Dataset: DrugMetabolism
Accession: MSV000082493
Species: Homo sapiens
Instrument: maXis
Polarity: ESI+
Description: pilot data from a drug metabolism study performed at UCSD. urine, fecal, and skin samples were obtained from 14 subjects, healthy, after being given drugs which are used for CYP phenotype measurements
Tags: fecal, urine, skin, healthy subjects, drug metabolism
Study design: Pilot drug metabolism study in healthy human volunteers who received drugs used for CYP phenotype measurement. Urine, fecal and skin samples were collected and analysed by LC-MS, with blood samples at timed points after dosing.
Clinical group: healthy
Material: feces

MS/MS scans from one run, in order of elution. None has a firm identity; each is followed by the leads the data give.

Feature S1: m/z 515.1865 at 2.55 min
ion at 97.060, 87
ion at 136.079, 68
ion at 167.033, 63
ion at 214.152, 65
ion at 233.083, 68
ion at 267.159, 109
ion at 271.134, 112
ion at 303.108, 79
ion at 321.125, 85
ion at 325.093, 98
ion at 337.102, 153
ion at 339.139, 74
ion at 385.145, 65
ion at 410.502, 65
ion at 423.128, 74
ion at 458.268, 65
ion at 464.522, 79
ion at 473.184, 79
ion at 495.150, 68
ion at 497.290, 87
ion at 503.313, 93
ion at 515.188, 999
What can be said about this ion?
Best ion formula, uncertain: C25H32NaO10+. This ion alone may not settle the call.

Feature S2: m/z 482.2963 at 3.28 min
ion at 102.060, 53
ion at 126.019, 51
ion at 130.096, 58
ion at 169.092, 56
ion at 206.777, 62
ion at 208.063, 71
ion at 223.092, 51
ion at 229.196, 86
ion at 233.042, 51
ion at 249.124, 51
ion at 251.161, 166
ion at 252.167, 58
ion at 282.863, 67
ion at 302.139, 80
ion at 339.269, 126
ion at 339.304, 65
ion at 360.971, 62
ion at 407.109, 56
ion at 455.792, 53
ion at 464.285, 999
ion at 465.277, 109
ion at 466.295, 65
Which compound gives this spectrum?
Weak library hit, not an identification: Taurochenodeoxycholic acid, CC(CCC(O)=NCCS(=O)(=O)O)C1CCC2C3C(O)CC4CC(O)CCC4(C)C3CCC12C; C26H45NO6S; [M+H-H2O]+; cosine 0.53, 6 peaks. Candidate ion formulas, none certain: C28H40N3O4+ (score 0.09, explains 57%). Neutral losses: H2O to 464.285. Small ions: 126.019 C5H4NO3+.

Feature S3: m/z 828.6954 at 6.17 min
ion at 117.086, 152
ion at 158.118, 104 [C8H16NO2+]
ion at 166.122, 136 [C10H16NO+]
ion at 224.166, 94 [C13H22NO2+]
ion at 237.128, 84 [C17H17O+]
ion at 264.265, 597 [C18H34N+]
ion at 265.274, 140
ion at 293.186, 91 [C21H25O+]
ion at 337.098, 136
ion at 351.238, 140 [C17H35O7+]
ion at 384.379, 156 [C24H50NO2+]
ion at 426.369, 91 [C29H48NO+]
ion at 608.401, 104
ion at 618.619, 276 [C41H80NO2+]
ion at 630.618, 671 [C42H80NO2+]
ion at 631.629, 204
ion at 648.632, 999 [C42H82NO3+]
ion at 649.631, 263 [C46H81O+]
ion at 735.462, 91
ion at 810.673, 769 [C48H92NO8+ (loss of H2O)]
ion at 811.682, 444
ion at 812.688, 94
Best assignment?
Ion C48H94NO9+, likely [M+H]+ of C48H93NO9; structure open. Estimated probability 0.93.
Ranked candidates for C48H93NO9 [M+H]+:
0.10 CCCCCCCCCCCCCC=CC(O)C(COC1OC(CO)C(O)C(O)C1O)NC(=O)OCCCCCCCCCCCCCCCCCCCCCCC
0.90 not listed

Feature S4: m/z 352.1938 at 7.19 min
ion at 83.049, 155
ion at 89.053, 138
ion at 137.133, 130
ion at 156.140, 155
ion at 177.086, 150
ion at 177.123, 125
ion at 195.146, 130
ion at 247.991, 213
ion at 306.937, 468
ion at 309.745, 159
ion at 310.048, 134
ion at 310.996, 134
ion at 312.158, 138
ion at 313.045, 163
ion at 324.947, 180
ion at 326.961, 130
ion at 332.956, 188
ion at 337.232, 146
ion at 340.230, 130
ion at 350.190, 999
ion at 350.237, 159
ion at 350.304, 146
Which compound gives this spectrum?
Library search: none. Formula: undetermined. Small ions: 137.133 C10H17+.
